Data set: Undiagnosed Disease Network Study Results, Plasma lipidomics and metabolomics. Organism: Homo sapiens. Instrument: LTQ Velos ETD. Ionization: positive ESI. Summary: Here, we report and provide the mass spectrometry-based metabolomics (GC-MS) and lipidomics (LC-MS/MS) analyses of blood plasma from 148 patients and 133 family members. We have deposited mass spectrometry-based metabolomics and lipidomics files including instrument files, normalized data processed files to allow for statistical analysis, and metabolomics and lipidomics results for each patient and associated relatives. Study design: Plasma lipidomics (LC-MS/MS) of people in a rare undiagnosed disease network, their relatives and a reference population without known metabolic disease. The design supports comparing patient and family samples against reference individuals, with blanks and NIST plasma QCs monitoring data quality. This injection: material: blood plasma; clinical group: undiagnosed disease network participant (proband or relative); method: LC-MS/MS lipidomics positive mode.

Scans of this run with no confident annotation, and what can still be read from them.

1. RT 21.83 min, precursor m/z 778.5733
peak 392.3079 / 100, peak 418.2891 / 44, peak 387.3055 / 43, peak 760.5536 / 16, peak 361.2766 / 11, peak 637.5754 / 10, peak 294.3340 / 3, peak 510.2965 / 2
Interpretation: Composition C45H81NO7P+; not identified further. Class: Glycerophospholipids. This scan alone may not settle the call.
Fragment ions: m/z 361.2766 C26H35N+• | m/z 387.3055 C29H39+

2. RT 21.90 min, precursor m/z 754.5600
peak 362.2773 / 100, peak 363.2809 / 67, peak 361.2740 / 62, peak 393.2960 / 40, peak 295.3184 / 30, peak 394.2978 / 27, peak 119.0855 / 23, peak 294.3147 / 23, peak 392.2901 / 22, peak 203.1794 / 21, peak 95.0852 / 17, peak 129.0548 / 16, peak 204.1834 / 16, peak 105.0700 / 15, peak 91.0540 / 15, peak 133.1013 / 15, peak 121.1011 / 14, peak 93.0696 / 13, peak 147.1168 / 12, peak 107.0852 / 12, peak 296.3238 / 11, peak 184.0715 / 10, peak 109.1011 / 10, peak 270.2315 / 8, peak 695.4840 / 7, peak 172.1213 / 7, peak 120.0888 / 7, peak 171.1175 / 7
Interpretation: Fragments with one fitting formula: 171.1175 C13H15+, 147.1168 C11H15+, 133.1013 C10H13+, 129.0548 C6H9O3+, 121.1011 C9H13+, 119.0855 C9H11+, 109.1011 C8H13+, 107.0852 C8H11+, 105.0700 C8H9+, 95.0852 C7H11+, 93.0696 C7H9+, 91.0540 C7H7+.

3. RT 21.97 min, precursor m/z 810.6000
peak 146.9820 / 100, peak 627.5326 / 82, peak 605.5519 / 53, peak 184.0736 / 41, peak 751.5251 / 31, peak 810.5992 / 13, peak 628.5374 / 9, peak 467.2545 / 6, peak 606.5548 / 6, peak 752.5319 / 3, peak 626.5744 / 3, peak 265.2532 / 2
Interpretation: Composition C44H86NNaO8P+; not identified further. This scan alone may not settle the call.
Fragment ions: m/z 146.9820 C2H5NaO4P+ | m/z 467.2545 C23H41NaO6P+ | m/z 605.5519 C39H73O4+ | m/z 751.5251 C41H77NaO8P+ (C3H9N lost) | m/z 810.5992 C44H86NNaO8P+ precursor

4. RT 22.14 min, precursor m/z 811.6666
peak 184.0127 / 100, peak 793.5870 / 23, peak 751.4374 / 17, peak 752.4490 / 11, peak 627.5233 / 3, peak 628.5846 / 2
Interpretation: Tentative composition C47H92N2O6P+. This ion alone may not settle the call.

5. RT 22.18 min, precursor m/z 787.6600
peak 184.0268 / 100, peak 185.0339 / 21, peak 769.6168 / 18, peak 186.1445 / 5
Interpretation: Tentative composition C45H90N2O6P+. What was isolated is the M+2 isotope of that ion.

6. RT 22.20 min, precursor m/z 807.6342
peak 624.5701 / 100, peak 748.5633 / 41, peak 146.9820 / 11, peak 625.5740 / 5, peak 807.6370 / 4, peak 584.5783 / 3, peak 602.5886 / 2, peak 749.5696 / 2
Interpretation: Tentatively the lipid SM 40:2;O2 (C45H89N2O6P, [M+Na]+).
Fragment ions: m/z 146.9820 C2H5NaO4P+ | m/z 748.5633 C42H80NNaO6P+ (C3H9N lost) | m/z 807.6370 C45H89N2NaO6P+ precursor

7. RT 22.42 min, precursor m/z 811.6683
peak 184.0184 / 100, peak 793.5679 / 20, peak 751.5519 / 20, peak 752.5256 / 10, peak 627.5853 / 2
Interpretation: Tentative composition C47H92N2O6P+. This scan alone may not settle the call.

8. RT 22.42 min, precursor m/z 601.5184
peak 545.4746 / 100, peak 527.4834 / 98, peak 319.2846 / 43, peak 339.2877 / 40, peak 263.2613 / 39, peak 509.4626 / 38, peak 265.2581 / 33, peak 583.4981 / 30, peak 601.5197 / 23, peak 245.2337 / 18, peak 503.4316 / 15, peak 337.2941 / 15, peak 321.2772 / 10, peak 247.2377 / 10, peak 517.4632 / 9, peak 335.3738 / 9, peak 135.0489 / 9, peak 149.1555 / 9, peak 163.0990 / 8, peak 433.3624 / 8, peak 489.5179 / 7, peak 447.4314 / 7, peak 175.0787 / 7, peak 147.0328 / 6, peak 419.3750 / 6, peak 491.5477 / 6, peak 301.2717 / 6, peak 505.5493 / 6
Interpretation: Tentative composition C39H69O4+.

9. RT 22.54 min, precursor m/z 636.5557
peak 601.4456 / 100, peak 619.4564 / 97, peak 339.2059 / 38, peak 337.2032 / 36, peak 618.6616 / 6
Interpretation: Tentative composition C39H74NO5+. This scan alone may not settle the call. Much of the strong signal is not assigned to this ion.

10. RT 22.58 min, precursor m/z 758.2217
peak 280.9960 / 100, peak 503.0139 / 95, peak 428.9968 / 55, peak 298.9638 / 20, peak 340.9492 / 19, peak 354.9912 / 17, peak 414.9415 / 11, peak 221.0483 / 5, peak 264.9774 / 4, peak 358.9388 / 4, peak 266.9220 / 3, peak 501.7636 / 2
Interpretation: Reads as siloxane background ion. This scan alone may not settle the call.

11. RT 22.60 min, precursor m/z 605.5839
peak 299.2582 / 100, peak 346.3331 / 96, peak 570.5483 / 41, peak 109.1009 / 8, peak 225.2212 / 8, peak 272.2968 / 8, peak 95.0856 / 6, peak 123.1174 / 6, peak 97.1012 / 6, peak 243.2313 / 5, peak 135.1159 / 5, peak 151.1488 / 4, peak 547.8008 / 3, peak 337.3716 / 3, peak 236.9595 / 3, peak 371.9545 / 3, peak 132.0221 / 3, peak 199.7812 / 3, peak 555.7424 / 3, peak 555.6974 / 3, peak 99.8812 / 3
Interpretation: Losses from the precursor: H2O + NH3 to 570.5483. Fragments with one fitting formula: 123.1174 C9H15+, 109.1009 C8H13+, 97.1012 C7H13+, 95.0856 C7H11+.

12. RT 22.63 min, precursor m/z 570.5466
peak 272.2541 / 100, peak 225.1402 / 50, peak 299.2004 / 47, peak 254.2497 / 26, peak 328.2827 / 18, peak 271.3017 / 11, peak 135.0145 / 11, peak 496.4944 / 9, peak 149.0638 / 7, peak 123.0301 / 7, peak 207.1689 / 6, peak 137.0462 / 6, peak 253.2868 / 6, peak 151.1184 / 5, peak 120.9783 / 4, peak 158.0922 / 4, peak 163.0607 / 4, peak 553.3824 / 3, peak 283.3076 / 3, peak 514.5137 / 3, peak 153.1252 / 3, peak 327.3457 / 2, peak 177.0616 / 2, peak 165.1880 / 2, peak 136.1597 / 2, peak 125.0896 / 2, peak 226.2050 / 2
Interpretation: Tentative composition C35H72NO4+. This scan alone may not settle the call. Much of the strong signal is not assigned to this ion.

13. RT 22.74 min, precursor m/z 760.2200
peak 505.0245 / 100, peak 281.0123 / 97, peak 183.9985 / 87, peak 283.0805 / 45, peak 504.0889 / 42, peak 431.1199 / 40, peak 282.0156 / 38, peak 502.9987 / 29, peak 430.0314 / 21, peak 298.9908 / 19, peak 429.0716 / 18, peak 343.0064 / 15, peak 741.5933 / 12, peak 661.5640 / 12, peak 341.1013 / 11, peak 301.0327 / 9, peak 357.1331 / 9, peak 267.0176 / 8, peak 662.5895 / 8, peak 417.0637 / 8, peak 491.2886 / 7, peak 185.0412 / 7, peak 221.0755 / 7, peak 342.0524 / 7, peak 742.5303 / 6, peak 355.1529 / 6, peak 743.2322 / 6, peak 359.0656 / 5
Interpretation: Reads as siloxane background ion. This scan alone may not settle the call.

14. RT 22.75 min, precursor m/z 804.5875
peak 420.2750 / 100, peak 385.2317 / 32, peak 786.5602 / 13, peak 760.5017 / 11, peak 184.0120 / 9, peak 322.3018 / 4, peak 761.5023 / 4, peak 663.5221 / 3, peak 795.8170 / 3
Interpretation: Composition C47H83NO7P+; not identified further. This scan alone may not settle the call.

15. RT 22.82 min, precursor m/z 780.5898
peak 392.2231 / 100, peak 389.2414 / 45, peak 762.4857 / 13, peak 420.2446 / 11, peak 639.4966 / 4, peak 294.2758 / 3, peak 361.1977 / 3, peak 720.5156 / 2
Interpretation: Tentative composition C45H83NO7P+. Class: Glycerophospholipids. This scan alone may not settle the call.
Fragment ions: m/z 392.2231 C25H30NO3+

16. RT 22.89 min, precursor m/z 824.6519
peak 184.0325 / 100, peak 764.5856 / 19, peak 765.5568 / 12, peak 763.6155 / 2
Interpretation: Tentative composition C48H91NO7P+. This scan alone may not settle the call.

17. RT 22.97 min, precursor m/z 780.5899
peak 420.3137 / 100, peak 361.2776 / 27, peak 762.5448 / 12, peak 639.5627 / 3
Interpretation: Tentative composition C45H83NO7P+. This scan alone may not settle the call.
Fragment ions: m/z 361.2776 C26H35N+•

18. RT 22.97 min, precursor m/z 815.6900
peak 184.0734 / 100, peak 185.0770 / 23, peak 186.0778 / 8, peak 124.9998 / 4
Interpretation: Probably SM 42:2;O2, C47H93N2O6P, as [M+H]+. What was isolated is the M+2 isotope of that ion.

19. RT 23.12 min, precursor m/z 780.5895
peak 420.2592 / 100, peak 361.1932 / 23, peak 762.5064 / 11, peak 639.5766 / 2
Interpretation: Composition C45H83NO7P+; not identified further. This scan alone may not settle the call.
Fragment ions: m/z 361.1932 C21H30O3P+
